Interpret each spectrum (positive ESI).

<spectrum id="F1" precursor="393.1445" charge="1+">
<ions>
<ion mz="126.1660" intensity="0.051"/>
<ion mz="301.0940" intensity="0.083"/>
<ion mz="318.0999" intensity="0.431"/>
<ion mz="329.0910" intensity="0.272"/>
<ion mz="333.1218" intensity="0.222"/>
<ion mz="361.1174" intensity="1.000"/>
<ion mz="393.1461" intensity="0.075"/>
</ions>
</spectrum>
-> C22H21N2O5+; most likely C22H20N2O5 as [M+H]+. No structure assigned. Estimated probability 0.79. Retention time: 2.9 min.
Structure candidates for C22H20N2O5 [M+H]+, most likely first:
  CCC(C(=O)OC)c1cc(=O)n2c(c1C(=O)OC)-c1nc3ccccc3cc1C2 (0.12)
  COC(=O)c1c(-c2ccc3c(c2)CC(C)O3)nn(-c2ccccc2)c1C(=O)OC (0.06)
  other (0.82)
Peak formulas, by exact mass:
  318.0999 C19H14N2O3+•
  329.0910 C20H13N2O3+ (loss of C2H8O2)
  333.1218 C20H17N2O3+ (loss of C2H4O2)
  361.1174 C21H17N2O4+ (loss of CH4O)
  393.1461 precursor

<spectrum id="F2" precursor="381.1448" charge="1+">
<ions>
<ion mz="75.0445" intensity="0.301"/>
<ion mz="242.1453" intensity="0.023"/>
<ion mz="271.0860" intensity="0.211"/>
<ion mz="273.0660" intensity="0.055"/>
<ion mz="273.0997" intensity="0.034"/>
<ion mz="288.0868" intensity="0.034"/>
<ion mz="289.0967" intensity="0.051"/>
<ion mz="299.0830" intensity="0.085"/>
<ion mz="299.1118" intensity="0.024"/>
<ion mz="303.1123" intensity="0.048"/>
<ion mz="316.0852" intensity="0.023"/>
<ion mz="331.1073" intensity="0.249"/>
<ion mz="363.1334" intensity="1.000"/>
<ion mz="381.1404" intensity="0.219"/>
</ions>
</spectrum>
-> C21H21N2O5+; most likely C21H20N2O5 as [M+H]+. No structure assigned. Estimated probability 0.74. Retention time: 2.9 min.
Peak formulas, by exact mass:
  75.0445 C3H7O2+
  271.0860 C18H11N2O+ (loss of C3H10O4)
  289.0967 C18H13N2O2+ (loss of C3H8O3)
  303.1123 C19H15N2O2+ (loss of C2H6O3)
  331.1073 C20H15N2O3+ (loss of CH6O2)
  363.1334 C21H19N2O4+ (loss of H2O)
  381.1404 precursor

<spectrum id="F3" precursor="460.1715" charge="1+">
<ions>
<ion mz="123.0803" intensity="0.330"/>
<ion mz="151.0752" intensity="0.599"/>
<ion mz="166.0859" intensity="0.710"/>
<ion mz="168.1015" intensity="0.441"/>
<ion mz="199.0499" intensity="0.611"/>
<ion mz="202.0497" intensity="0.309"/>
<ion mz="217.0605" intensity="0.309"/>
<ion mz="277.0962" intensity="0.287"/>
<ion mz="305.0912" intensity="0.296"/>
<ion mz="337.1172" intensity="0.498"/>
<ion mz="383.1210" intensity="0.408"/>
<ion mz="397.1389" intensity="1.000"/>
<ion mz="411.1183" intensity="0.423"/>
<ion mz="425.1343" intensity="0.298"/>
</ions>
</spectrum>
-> Ion formula probably C22H26N3O8+. Estimated probability 0.54. Retention time: 2.9 min.
Peak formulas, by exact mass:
  123.0803 C8H11O+
  151.0752 C9H11O2+
  166.0859 C9H12NO2+
  168.1015 C9H14NO2+
  199.0499 C11H7N2O2+
  202.0497 C11H8NO3+
  217.0605 C11H9N2O3+
  277.0962 C17H13N2O2+ (loss of C5H13NO6)
  337.1172 C19H17N2O4+ (loss of C3H9NO4)
  397.1389 C21H21N2O6+ (loss of CH5NO2)
  411.1183 C21H19N2O7+ (loss of CH7NO)
  425.1343 C22H21N2O7+ (loss of H2O + NH3)

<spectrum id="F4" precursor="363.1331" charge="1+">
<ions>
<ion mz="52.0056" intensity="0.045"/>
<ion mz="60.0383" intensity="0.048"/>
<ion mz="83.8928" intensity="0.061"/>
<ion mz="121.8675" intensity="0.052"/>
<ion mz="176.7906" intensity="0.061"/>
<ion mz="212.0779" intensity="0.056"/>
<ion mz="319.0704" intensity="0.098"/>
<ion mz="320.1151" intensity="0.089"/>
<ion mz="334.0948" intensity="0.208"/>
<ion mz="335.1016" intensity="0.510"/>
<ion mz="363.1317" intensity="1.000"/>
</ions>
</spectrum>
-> Ion formula probably C21H19N2O4+. Another ion of the same compound would help confirm this. Estimated probability 0.79. Retention time: 3.0 min.
Peak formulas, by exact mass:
  319.0704 C18H11N2O4+ (loss of C3H8)
  320.1151 C19H16N2O3+•
  334.0948 C19H14N2O4+•
  335.1016 C19H15N2O4+ (loss of C2H4)
  363.1317 precursor

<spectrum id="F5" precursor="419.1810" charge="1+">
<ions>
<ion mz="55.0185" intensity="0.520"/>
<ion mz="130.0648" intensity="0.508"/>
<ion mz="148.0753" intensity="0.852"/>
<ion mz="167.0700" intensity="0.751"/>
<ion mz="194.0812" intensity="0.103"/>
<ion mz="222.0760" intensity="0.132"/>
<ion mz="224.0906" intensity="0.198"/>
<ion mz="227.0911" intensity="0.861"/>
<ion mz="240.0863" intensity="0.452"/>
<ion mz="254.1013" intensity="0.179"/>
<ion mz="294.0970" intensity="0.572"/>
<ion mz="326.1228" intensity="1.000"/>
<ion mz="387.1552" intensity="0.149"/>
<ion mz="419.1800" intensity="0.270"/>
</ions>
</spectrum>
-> Losses from the precursor: CH4O to 387.1552. Candidate ion formulas, none certain: C21H27N2O7+, score 0.80. The first would be C21H26N2O7 as [M+H]+. Assuming C21H27N2O7+: fragment formulas: 387.1552 C20H23N2O6+, 326.1228 C15H20NO7+, 294.0970 C14H16NO6+, 254.1013 C12H16NO5+, 240.0863 C11H14NO5+, 227.0911 C11H15O5+, 224.0906 C11H14NO4+, 222.0760 C11H12NO4+, 194.0812 C10H12NO3+, 167.0700 C9H11O3+, 148.0753 C9H10NO+, 130.0648 C9H8N+, 55.0185 C3H3O+. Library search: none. Retention time: 3.0 min.

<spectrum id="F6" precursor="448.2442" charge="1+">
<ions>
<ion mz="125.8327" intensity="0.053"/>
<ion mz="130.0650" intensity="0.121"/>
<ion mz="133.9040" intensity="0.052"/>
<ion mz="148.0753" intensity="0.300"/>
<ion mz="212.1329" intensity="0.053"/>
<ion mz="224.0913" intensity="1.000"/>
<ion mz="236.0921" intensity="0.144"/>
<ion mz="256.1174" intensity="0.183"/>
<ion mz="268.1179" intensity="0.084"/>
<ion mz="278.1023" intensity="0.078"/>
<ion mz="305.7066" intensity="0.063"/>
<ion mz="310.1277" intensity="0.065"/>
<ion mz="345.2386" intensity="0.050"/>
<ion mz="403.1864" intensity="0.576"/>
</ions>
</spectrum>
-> Losses from the precursor: C2H7N to 403.1864. Small ions: 130.0650 C9H8N+. Candidate ion formulas, none certain: C23H34N3O6+, score 0.39. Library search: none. Retention time: 3.0 min.

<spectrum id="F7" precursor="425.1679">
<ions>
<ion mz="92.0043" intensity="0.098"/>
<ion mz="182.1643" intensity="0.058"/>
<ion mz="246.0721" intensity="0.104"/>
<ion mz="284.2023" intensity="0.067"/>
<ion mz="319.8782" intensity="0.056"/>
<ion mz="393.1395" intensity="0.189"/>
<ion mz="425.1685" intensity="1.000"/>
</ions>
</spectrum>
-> The ion is C21H26N2NaO6+. Another ion of the same compound would help confirm this. Retention time: 3.0 min.

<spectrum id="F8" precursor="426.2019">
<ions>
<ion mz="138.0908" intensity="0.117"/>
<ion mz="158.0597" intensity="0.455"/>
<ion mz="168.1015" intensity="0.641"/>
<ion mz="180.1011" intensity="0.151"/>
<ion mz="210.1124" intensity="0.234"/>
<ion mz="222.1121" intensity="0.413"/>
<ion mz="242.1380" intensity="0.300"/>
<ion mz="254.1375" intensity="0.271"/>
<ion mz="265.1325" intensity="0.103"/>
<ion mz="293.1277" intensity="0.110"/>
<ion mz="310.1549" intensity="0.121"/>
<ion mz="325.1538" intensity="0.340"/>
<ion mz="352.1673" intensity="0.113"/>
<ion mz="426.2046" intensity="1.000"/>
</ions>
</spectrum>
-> Ion formula probably C23H28N3O5+. Estimated probability 0.59. Retention time: 3.0 min.
Peak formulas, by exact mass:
  138.0908 C8H12NO+
  158.0597 C10H8NO+
  168.1015 C9H14NO2+
  180.1011 C10H14NO2+
  210.1124 C11H16NO3+
  222.1121 C12H16NO3+
  242.1380 C12H20NO4+ (loss of C11H8N2O)
  254.1375 C13H20NO4+ (loss of C10H8N2O)
  265.1325 C17H17N2O+ (loss of C6H11NO4)
  293.1277 C18H17N2O2+ (loss of C5H11NO3)
  310.1549 C18H20N3O2+ (loss of C5H8O3)
  325.1538 C19H21N2O3+ (loss of C4H7NO2)
  352.1673 C22H24O4+•
  426.2046 precursor

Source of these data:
Instrument: LTQ Orbitrap
Study design: A collection of pure natural compounds isolated from plants by a company, analysed by MS/MS for a spectral library. There is no experimental comparison between groups.
Material: pure plant-isolated natural compound
Run type: standard
Method: positive mode, LTQ Orbitrap
Study: MSMS-Chooser-[PF017811-01]
Tags: Natural Products, Plant isolated compounds, Pure compounds
